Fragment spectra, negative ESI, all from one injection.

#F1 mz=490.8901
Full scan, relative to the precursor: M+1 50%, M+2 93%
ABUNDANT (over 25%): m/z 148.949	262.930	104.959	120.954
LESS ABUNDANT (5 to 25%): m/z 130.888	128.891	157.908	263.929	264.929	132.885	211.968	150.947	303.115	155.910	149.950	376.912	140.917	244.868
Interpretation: Reads as inorganic or metal-containing ion. Estimated probability 0.80. Eluted at 7.5 min. Collision energy 40.

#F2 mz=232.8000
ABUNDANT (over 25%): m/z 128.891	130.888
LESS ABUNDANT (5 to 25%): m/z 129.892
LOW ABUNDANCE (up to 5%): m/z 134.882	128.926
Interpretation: Reads as inorganic or metal-containing ion. Estimated probability 0.80. The spectrum may be mixed. Eluted at 7.4 min. Collision energy 40.

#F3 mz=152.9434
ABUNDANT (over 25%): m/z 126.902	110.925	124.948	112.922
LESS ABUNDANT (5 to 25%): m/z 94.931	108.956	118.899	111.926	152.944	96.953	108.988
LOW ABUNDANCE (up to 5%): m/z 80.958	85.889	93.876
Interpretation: Reads as inorganic or metal-containing ion. Estimated probability 0.80. The spectrum may be mixed. Eluted at 7.6 min. Collision energy 40.

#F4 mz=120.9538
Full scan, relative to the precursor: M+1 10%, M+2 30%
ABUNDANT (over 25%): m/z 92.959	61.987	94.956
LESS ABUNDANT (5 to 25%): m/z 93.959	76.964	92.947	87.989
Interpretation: Reads as inorganic or metal-containing ion. Estimated probability 0.80. Eluted at 7.9 min. Collision energy 40.

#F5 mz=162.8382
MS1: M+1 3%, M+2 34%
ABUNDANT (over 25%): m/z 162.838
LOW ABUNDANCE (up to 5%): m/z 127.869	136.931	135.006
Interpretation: Reads as inorganic or metal-containing ion. This scan alone may not settle the call. Estimated probability 0.78. Eluted at 7.6 min. Collision energy 40.

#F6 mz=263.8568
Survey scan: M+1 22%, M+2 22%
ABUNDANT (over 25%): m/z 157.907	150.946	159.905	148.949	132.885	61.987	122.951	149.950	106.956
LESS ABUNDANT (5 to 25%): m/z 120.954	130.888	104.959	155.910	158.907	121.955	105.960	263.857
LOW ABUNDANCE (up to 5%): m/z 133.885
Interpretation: Reads as inorganic or metal-containing ion. Estimated probability 0.65. Eluted at 7.5 min. Collision energy 40.

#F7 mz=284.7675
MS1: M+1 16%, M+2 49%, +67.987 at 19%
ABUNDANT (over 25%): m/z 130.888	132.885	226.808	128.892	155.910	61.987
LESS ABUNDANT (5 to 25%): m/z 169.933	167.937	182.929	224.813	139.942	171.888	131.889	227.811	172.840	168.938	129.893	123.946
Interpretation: Reads as inorganic or metal-containing ion. Estimated probability 0.80. Eluted at 7.6 min. Collision energy 40.

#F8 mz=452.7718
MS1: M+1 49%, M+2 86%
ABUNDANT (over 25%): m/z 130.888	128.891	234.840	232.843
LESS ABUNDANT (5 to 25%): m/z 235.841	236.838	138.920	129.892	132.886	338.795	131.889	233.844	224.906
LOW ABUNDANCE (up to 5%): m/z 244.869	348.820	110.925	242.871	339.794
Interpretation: Reads as inorganic or metal-containing ion. Estimated probability 0.80. Eluted at 7.4 min. Collision energy 40.

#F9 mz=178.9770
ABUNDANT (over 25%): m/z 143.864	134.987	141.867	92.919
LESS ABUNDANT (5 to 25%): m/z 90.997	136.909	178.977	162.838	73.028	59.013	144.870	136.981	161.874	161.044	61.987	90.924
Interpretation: Reads as inorganic or metal-containing ion. Estimated probability 0.80. Eluted at 7.9 min. Collision energy 40.

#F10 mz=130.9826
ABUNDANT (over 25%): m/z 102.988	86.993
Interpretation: Probably not a sample metabolite as such: magnesium adduct ion, MgC2H3O5-. Estimated probability 0.80. The spectrum may be mixed. Eluted at 7.9 min. Collision energy 40.

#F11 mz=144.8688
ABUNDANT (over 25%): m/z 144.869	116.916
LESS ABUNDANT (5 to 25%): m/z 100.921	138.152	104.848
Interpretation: Reads as inorganic or metal-containing ion. Estimated probability 0.65. Eluted at 7.6 min. Collision energy 40.

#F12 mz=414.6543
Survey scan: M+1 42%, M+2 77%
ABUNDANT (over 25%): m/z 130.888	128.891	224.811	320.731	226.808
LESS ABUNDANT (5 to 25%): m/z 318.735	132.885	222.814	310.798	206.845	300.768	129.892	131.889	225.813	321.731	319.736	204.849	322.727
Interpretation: Reads as inorganic or metal-containing ion. Estimated probability 0.80. Eluted at 7.4 min. Collision energy 40.

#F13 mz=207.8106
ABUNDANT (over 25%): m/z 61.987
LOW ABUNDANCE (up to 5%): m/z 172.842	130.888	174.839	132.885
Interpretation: Reads as inorganic or metal-containing ion. Estimated probability 0.80. Eluted at 7.3 min. Collision energy 40.

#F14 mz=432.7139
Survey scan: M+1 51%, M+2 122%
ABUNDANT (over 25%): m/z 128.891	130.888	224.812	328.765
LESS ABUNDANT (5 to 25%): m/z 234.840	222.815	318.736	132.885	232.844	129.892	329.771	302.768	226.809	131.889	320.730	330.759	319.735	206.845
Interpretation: Reads as inorganic or metal-containing ion. Estimated probability 0.80. Eluted at 7.4 min. Collision energy 40.

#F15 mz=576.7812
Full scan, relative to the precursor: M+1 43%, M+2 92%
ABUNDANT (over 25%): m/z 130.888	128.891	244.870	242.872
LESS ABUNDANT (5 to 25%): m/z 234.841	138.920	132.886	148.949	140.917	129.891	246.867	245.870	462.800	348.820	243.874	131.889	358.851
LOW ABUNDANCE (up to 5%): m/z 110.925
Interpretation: Reads as inorganic or metal-containing ion. Estimated probability 0.80. Eluted at 7.5 min. Collision energy 40.

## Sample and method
Species: Homo sapiens
MS platform: Thermo Q Exactive HF-X Orbitrap
Study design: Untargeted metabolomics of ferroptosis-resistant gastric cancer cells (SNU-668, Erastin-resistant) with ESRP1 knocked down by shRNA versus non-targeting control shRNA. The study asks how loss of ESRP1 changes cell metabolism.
Run details: strain: SNU-668 Erastin-resistant; method: negative ion mode; genotype: non-targeting control shRNA; material: gastric cancer cells; chromatography: Reversed phase; ACQUITY UPLC HSS T3 (100 x 2.1 mm, 1.8 µm)
Data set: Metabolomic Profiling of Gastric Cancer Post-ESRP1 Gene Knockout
